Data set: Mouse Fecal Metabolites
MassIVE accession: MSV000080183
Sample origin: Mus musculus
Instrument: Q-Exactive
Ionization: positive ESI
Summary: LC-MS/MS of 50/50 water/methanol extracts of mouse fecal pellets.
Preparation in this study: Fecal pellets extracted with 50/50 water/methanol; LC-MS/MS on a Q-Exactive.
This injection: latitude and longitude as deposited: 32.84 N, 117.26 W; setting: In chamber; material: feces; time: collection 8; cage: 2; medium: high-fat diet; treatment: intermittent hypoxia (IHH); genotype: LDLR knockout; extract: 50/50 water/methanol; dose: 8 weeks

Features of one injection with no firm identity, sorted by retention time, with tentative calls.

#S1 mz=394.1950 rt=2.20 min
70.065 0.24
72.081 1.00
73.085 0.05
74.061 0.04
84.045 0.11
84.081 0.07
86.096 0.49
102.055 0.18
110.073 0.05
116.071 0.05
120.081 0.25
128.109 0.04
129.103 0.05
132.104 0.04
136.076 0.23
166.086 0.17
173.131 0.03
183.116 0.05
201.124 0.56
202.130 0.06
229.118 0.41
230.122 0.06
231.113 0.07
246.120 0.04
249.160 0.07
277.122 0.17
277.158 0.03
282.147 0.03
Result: Tentatively Val-Glu-Phe, CC(C)C(N)C(=O)NC(CCC(=O)O)C(=O)NC(Cc1ccccc1)C(=O)O or a related isomer (C19H27N3O6, [M+H]+).
Chance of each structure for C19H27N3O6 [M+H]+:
  Val-Glu-Phe, CC(C)C(N)C(=O)NC(CCC(=O)O)C(=O)NC(Cc1ccccc1)C(=O)O, p=69%
  none of these, p=31%
Fragment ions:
  m/z 277.122 C17H15N3O+•
  m/z 249.160 C14H21N2O2+
  m/z 231.113 C13H15N2O2+
  m/z 229.118 C10H17N2O4+
  m/z 201.124 C9H17N2O3+
  m/z 183.116 C14H15+
  m/z 166.086 C9H12NO2+
  m/z 136.076 C8H10NO+
  m/z 129.103 C6H13N2O+
  m/z 120.081 C8H10N+
  m/z 116.071 C5H10NO2+
  m/z 102.055 C4H8NO2+
  m/z 86.096 C5H12N+
  m/z 84.081 C5H10N+
  m/z 84.045 C4H6NO+
  m/z 72.081 C4H10N+
  m/z 70.065 C4H8N+

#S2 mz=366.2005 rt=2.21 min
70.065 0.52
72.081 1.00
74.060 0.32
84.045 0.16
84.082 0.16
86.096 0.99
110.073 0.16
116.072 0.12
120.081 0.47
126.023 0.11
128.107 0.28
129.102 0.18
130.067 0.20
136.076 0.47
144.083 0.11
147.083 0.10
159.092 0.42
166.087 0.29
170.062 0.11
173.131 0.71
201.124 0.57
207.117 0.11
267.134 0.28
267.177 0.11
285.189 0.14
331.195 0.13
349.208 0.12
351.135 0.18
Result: Tentatively Ser-Ile-Phe, CCC(C)C(NC(=O)C(N)CO)C(=O)NC(Cc1ccccc1)C(=O)O or a related isomer (C18H27N3O5, [M+H]+).
Fragment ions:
  m/z 267.134 C13H19N2O4+ (C5H9NO lost)
  m/z 207.117 C16H15+
  m/z 201.124 C9H17N2O3+
  m/z 166.087 C9H12NO2+
  m/z 159.092 C10H11N2+
  m/z 136.076 C8H10NO+
  m/z 129.102 C6H13N2O+
  m/z 128.107 C7H14NO+
  m/z 120.081 C8H10N+
  m/z 86.096 C5H12N+
  m/z 84.082 C5H10N+
  m/z 84.045 C4H6NO+
  m/z 74.060 C3H8NO+
  m/z 72.081 C4H10N+
  m/z 70.065 C4H8N+

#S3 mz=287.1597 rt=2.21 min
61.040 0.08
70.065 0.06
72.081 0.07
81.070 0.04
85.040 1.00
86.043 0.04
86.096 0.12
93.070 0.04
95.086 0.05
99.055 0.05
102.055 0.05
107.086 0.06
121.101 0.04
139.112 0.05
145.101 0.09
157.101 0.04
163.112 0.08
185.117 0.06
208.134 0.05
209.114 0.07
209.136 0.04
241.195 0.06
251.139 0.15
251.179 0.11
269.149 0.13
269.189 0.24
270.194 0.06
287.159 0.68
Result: Tentative composition C13H23N2O5+.
Fragment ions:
  m/z 287.159 C13H23N2O5+ (precursor)
  m/z 269.149 C13H21N2O4+ (H2O lost)
  m/z 251.139 C13H19N2O3+ (2 H2O lost)
  m/z 209.114 C7H17N2O5+ (C6H6 lost)
  m/z 208.134 C12H18NO2+ (CH5NO3 lost)
  m/z 185.117 C10H17O3+
  m/z 163.112 C11H15O+
  m/z 157.101 C12H13+
  m/z 145.101 C11H13+
  m/z 139.112 C9H15O+
  m/z 107.086 C8H11+
  m/z 102.055 C4H8NO2+
  m/z 99.055 C4H7N2O+
  m/z 95.086 C7H11+
  m/z 93.070 C7H9+
  m/z 86.096 C5H12N+
  m/z 85.040 C3H5N2O+
  m/z 81.070 C6H9+
  m/z 72.081 C4H10N+
  m/z 70.065 C4H8N+

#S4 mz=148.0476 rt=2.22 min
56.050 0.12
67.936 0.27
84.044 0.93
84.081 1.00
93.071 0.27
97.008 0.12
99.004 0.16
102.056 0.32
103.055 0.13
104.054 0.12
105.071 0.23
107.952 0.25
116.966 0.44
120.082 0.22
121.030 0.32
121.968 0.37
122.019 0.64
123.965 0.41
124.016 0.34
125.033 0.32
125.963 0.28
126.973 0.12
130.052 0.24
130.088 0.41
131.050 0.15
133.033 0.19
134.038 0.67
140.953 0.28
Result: Low-mass fragments fit 102.056 C4H8NO2+, 84.044 C4H6NO+, 56.050 C3H6N+. No confident formula. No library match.

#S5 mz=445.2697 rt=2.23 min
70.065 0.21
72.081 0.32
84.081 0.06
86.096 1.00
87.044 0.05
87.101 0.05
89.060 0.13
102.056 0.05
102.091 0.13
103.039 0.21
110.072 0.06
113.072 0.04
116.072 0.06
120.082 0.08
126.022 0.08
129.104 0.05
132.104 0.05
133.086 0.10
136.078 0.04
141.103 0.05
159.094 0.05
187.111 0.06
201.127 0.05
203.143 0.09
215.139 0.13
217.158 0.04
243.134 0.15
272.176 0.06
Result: Low-mass fragments fit 103.039 C4H7O3+, 89.060 C4H9O2+, 87.044 C4H7O2+, 86.096 C5H12N+, 84.081 C5H10N+, 72.081 C4H10N+, 70.065 C4H8N+. Tentative formulas, best first: C25H37N2O5+ (89% of fragment height). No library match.

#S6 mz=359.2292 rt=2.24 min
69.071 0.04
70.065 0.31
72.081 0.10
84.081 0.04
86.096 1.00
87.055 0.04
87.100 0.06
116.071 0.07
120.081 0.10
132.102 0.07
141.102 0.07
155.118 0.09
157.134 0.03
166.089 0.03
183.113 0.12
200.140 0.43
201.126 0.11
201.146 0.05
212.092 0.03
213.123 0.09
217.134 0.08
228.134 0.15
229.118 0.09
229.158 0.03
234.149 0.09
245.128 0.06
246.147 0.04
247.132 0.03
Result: Tentatively Leu-Asn-Ile, CCC(C)C(NC(=O)C(CC(N)=O)NC(=O)C(N)CC(C)C)C(=O)O or a related isomer (C16H30N4O5, [M+H]+).
Chance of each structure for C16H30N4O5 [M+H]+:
  Leu-Asn-Ile, CCC(C)C(NC(=O)C(CC(N)=O)NC(=O)C(N)CC(C)C)C(=O)O, p=17%
  Ile-Asn-Ile, CCC(C)C(N)C(=O)NC(CC(N)=O)C(=O)NC(C(=O)O)C(C)CC, p=12%
  Ile-Asn-Leu, CCC(C)C(N)C(=O)NC(CC(N)=O)C(=O)NC(CC(C)C)C(=O)O, p=7%
  Leu-Asn-Leu, CC(C)CC(N)C(=O)NC(CC(N)=O)C(=O)NC(CC(C)C)C(=O)O, p=6%
  none of these, p=58%
Fragment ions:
  m/z 245.128 C14H17N2O2+
  m/z 234.149 C14H20NO2+
  m/z 229.118 C10H17N2O4+
  m/z 228.134 C10H18N3O3+
  m/z 217.134 C13H17N2O+
  m/z 213.123 C10H17N2O3+
  m/z 201.126 C14H17O+
  m/z 200.140 C9H18N3O2+
  m/z 183.113 C9H15N2O2+
  m/z 155.118 C8H15N2O+
  m/z 141.102 C7H13N2O+
  m/z 132.102 C6H14NO2+
  m/z 120.081 C8H10N+
  m/z 116.071 C5H10NO2+
  m/z 86.096 C5H12N+
  m/z 72.081 C4H10N+
  m/z 70.065 C4H8N+

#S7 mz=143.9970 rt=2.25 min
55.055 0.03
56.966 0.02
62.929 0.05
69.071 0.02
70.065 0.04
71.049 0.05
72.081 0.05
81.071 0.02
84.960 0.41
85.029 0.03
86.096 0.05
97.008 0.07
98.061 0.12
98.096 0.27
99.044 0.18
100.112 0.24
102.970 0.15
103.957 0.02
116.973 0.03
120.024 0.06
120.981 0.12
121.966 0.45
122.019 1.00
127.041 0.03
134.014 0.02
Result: Reads as inorganic or metal-containing ion. This scan alone may not settle the call.

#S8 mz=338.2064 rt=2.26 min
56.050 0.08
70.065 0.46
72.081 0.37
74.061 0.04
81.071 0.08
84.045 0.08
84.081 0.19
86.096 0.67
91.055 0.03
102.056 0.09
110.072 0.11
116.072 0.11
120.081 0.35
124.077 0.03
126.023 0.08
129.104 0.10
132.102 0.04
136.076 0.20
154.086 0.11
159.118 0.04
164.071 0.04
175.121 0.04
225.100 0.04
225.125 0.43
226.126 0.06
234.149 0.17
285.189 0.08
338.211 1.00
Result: Low-mass fragments fit 159.118 C12H15+, 124.077 C7H10NO+, 120.081 C8H10N+, 102.056 C4H8NO2+, 91.055 C7H7+, 86.096 C5H12N+, 84.081 C5H10N+, 84.045 C4H6NO+, 81.071 C6H9+, 74.061 C3H8NO+, 72.081 C4H10N+, 70.065 C4H8N+, 56.050 C3H6N+. Tentative formulas, best first: C17H28N3O4+ (82% of fragment height). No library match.

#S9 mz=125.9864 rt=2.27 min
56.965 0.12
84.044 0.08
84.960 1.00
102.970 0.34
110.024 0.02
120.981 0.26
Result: Reads as calcium adduct ion (CaC3H4NO2+).

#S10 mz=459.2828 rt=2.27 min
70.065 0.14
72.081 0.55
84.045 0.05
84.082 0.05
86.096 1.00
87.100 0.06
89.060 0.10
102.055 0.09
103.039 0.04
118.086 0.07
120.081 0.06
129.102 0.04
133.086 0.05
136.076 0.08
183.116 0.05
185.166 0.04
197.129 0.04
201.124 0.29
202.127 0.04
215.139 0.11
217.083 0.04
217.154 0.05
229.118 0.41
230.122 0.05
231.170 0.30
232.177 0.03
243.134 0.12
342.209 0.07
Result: Tentative composition C21H39N4O7+.
Fragment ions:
  m/z 243.134 C11H19N2O4+
  m/z 231.170 C11H23N2O3+
  m/z 229.118 C10H17N2O4+
  m/z 217.154 C10H21N2O3+
  m/z 215.139 C10H19N2O3+
  m/z 201.124 C9H17N2O3+
  m/z 197.129 C10H17N2O2+
  m/z 183.116 C14H15+
  m/z 136.076 C8H10NO+
  m/z 133.086 C6H13O3+
  m/z 120.081 C8H10N+
  m/z 118.086 C5H12NO2+
  m/z 102.055 C4H8NO2+
  m/z 89.060 C4H9O2+
  m/z 86.096 C5H12N+
  m/z 84.082 C5H10N+
  m/z 84.045 C4H6NO+
  m/z 72.081 C4H10N+
  m/z 70.065 C4H8N+

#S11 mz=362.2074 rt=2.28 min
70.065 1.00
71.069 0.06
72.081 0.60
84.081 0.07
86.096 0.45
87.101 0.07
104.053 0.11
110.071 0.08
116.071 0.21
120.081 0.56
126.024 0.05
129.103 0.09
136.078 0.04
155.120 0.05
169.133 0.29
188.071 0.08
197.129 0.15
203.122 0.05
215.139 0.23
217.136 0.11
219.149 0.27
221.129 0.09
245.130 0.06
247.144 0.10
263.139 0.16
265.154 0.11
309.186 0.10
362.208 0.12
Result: Ion C19H28N3O4+, likely [M+H]+ of C19H27N3O4; structure open.
Chance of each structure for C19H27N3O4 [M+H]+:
  Pro-Phe-Val, CC(C)C(NC(=O)C(Cc1ccccc1)NC(=O)C1CCCN1)C(=O)O, p=9%
  Phe-Pro-Val, CC(C)C(NC(=O)C1CCCN1C(=O)C(N)Cc1ccccc1)C(=O)O, p=3%
  none of these, p=88%
Fragment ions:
  m/z 362.208 C19H28N3O4+ (precursor)
  m/z 265.154 C14H21N2O3+ (C5H7NO lost)
  m/z 263.139 C14H19N2O3+ (C5H9NO lost)
  m/z 247.144 C14H19N2O2+
  m/z 245.130 C14H17N2O2+
  m/z 221.129 C12H17N2O2+
  m/z 219.149 C13H19N2O+
  m/z 215.139 C10H19N2O3+
  m/z 197.129 C10H17N2O2+
  m/z 188.071 C11H10NO2+
  m/z 169.133 C9H17N2O+
  m/z 129.103 C6H13N2O+
  m/z 120.081 C8H10N+
  m/z 116.071 C5H10NO2+
  m/z 110.071 C5H8N3+
  m/z 86.096 C5H12N+
  m/z 84.081 C5H10N+
  m/z 72.081 C4H10N+
  m/z 70.065 C4H8N+

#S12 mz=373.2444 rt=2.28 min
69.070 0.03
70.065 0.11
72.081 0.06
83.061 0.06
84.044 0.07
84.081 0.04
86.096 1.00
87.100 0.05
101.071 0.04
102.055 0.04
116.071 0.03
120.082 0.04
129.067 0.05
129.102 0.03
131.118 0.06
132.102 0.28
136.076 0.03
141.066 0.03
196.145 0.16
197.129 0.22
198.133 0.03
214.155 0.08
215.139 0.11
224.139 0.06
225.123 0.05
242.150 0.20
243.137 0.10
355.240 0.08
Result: Tentatively Gln-Leu-Ile, CCC(C)C(NC(=O)C(CC(C)C)NC(=O)C(N)CCC(N)=O)C(=O)O or a related isomer (C17H32N4O5, [M+H]+).
Fragment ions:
  m/z 242.150 C11H20N3O3+
  m/z 225.123 C11H17N2O3+
  m/z 224.139 C11H18N3O2+
  m/z 215.139 C10H19N2O3+
  m/z 214.155 C10H20N3O2+
  m/z 197.129 C10H17N2O2+
  m/z 196.145 C10H18N3O+
  m/z 132.102 C6H14NO2+
  m/z 131.118 C6H15N2O+
  m/z 86.096 C5H12N+
  m/z 84.044 C4H6NO+
  m/z 83.061 C4H7N2+
  m/z 72.081 C4H10N+
  m/z 70.065 C4H8N+

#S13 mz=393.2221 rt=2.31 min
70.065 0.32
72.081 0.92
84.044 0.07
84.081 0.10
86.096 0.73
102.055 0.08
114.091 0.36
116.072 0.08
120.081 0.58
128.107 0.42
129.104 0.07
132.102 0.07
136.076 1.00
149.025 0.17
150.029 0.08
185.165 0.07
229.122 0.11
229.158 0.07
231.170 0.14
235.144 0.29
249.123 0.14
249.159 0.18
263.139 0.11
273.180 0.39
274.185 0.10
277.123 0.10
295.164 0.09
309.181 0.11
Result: Precursor loses C6H10O5 to 231.170. Low-mass fragments fit 120.081 C8H10N+, 102.055 C4H8NO2+, 86.096 C5H12N+, 84.081 C5H10N+, 84.044 C4H6NO+, 72.081 C4H10N+, 70.065 C4H8N+. No confident formula. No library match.

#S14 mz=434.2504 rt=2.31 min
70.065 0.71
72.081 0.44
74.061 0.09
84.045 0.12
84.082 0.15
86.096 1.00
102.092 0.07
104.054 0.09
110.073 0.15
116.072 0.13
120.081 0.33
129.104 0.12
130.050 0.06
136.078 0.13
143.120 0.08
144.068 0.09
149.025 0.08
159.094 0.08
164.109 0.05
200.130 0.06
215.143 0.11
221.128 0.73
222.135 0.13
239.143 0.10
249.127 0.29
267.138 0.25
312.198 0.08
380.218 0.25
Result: Precursor loses 3 H2O to 380.218. Low-mass fragments fit 130.050 C5H8NO3+, 120.081 C8H10N+, 102.092 C5H12NO+, 86.096 C5H12N+, 84.082 C5H10N+, 84.045 C4H6NO+, 74.061 C3H8NO+, 72.081 C4H10N+, 70.065 C4H8N+. No confident formula. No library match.

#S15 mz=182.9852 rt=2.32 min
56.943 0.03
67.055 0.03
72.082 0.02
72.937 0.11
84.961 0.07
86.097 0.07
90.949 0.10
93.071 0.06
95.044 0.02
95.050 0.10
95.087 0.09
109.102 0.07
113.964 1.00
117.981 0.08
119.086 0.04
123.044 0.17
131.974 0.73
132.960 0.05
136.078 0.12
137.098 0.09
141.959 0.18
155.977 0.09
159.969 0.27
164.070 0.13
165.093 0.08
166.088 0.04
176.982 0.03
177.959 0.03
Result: Reads as inorganic or metal-containing ion.

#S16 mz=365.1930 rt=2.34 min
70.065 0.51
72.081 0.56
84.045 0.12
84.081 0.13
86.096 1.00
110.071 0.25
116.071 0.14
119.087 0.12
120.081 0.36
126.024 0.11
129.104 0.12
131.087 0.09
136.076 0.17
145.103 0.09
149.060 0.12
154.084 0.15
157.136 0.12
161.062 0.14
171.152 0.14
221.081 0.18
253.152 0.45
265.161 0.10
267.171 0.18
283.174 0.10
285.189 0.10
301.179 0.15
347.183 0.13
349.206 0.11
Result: Tentative composition C15H29N2O8+. The call may need more than this one scan.
Fragment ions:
  m/z 347.183 C15H27N2O7+ (H2O lost)
  m/z 283.174 C12H27O7+ (C3H2N2O lost)
  m/z 267.171 C14H23N2O3+ (CH6O5 lost)
  m/z 221.081 C12H13O4+
  m/z 149.060 C9H9O2+
  m/z 136.076 C8H10NO+
  m/z 120.081 C8H10N+
  m/z 116.071 C5H10NO2+
  m/z 86.096 C5H12N+
  m/z 84.081 C5H10N+
  m/z 84.045 C4H6NO+
  m/z 72.081 C4H10N+
  m/z 70.065 C4H8N+

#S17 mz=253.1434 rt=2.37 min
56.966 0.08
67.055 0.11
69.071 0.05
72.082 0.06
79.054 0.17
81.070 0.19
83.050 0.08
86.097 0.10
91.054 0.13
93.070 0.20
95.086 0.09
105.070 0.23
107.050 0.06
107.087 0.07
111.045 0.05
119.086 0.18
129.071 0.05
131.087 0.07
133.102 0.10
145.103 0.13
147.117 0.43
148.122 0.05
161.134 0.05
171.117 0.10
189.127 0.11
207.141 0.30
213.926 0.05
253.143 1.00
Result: Precursor loses CH2O2 + H2O to 189.127, C6H10O4 to 107.087. Low-mass fragments fit 147.117 C11H15+, 133.102 C10H13+, 119.086 C9H11+, 107.050 C7H7O+, 105.070 C8H9+, 95.086 C7H11+, 93.070 C7H9+, 91.054 C7H7+, 86.097 C5H12N+, 83.050 C5H7O+, 81.070 C6H9+, 79.054 C6H7+, 72.082 C4H10N+, 69.071 C5H9+, 67.055 C5H7+. No confident formula. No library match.

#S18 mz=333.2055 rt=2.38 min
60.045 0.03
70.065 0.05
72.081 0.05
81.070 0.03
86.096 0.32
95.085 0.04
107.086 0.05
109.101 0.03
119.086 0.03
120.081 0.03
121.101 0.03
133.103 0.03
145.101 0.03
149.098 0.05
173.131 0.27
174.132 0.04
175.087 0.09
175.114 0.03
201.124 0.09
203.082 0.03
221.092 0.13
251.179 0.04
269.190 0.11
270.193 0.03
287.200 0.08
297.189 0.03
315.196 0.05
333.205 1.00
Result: Precursor loses H2O to 315.196, CH2O2 to 287.200, CH2O2 + H2O to 269.190. Low-mass fragments fit 145.101 C11H13+, 121.101 C9H13+, 120.081 C8H10N+, 119.086 C9H11+, 109.101 C8H13+, 107.086 C8H11+, 95.085 C7H11+, 86.096 C5H12N+, 81.070 C6H9+, 72.081 C4H10N+, 70.065 C4H8N+, 60.045 C2H6NO+. No confident formula. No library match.

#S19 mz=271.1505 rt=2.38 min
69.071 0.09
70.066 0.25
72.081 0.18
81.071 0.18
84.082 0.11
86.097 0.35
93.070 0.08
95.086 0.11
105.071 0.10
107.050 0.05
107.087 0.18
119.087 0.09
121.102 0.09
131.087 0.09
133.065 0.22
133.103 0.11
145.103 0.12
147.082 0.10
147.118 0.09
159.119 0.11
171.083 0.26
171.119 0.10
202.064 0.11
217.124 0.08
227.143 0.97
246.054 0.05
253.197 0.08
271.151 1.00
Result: Low-mass fragments fit 147.118 C11H15+, 119.087 C9H11+, 107.050 C7H7O+, 105.071 C8H9+, 95.086 C7H11+, 93.070 C7H9+, 84.082 C5H10N+, 81.071 C6H9+, 72.081 C4H10N+, 70.066 C4H8N+, 69.071 C5H9+. No confident formula. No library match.
